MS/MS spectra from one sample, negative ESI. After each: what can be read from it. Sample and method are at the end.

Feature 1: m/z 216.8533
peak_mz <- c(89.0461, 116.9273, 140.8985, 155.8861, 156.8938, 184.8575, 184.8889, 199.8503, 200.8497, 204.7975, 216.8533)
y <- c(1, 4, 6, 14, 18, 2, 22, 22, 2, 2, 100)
Reads as inorganic or metal-containing ion. Observed at 333 s. CE 21.5.

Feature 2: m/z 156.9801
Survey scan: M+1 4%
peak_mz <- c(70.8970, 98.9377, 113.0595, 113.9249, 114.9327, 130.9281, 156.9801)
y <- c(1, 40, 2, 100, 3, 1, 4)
Reads as inorganic or metal-containing ion. Observed at 333 s. CE 21.5.

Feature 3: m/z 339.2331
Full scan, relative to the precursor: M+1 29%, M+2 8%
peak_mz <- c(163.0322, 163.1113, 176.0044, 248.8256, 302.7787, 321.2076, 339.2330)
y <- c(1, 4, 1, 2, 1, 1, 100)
Composition C23H31O2-; not identified further. Observed at 334 s. CE 21.5.

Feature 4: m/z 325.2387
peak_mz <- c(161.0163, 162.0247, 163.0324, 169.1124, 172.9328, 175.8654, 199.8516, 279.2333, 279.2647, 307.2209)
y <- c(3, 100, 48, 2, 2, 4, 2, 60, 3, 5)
Composition C19H33O4-; not identified further. This scan alone may not settle the call. The spectrum may be mixed. Observed at 334 s. CE 21.5.

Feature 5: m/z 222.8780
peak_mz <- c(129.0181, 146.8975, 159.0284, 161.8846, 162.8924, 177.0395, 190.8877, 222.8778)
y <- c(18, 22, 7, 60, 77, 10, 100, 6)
Reads as inorganic or metal-containing ion. Observed at 334 s. CE 21.5.

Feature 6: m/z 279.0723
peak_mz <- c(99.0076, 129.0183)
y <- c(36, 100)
Composition C10H15O9-; not identified further. This scan alone may not settle the call. The spectrum may be mixed. Observed at 336 s. CE 21.5.
Fragment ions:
  129.0183 C5H5O4-

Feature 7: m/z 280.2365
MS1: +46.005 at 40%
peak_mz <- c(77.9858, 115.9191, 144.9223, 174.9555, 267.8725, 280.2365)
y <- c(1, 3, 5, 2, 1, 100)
Best ion formula, uncertain: C18H31O2-. What was isolated is the M+1 isotope of that ion. Observed at 336 s. CE 21.5.

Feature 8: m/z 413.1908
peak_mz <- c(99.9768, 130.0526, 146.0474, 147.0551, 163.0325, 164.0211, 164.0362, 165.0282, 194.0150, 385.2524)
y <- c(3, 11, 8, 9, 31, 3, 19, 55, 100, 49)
Best ion formula, uncertain: C23H29N2O3S-. This scan alone may not settle the call. The spectrum may be mixed. Observed at 336 s. CE 21.5.

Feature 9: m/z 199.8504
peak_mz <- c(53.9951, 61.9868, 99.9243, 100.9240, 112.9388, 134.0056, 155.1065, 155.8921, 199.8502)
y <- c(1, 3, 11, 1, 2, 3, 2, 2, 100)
Reads as inorganic or metal-containing ion. Observed at 337 s. CE 21.5.

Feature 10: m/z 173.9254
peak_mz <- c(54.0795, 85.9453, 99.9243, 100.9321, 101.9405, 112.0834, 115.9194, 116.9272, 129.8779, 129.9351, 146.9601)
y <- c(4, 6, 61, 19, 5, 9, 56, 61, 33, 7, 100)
Reads as inorganic or metal-containing ion. Observed at 340 s. CE 21.5.

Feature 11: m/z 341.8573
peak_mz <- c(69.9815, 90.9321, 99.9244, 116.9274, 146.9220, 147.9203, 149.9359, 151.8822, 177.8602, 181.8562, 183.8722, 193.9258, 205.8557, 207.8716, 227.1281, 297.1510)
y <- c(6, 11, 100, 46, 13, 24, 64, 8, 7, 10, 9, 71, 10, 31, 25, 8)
Reads as inorganic or metal-containing ion. This scan alone may not settle the call. The spectrum may be mixed. Observed at 341 s. CE 21.5.

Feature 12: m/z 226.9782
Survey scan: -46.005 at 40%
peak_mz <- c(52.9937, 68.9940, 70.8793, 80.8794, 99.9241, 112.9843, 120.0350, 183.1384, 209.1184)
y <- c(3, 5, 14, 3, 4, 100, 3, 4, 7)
Reads as inorganic or metal-containing ion. This scan alone may not settle the call. Observed at 342 s. CE 21.5.

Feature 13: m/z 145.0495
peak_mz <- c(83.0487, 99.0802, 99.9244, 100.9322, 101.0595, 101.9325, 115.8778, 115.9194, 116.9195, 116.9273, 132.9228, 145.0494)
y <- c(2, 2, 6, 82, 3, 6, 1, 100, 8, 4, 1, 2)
Reads as inorganic or metal-containing ion. The spectrum may be mixed. Observed at 343 s. CE 21.5.

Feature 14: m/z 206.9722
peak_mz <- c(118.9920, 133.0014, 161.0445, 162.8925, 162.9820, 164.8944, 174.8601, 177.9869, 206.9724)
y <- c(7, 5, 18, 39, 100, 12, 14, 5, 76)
Reads as inorganic or metal-containing ion. The spectrum may be mixed. Observed at 344 s. CE 21.5.

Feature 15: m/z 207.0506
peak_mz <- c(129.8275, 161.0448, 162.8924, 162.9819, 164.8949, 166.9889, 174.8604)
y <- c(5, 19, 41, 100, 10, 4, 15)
Reads as inorganic or metal-containing ion. The spectrum may be mixed. Observed at 344 s. CE 21.5.

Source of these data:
Sample origin: Solanum lycopersicum
Instrument: Thermo Q Exactive Plus Orbitrap
Preparation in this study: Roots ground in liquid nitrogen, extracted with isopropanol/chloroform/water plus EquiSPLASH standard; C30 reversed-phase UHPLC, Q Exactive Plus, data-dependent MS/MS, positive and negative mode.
Run details: material: roots; strain: Moneymaker; method: C30 reversed phase, negative mode; extract: isopropanol/chloroform/methanol lipid extraction; treatment: control (no waterlogging)
Title: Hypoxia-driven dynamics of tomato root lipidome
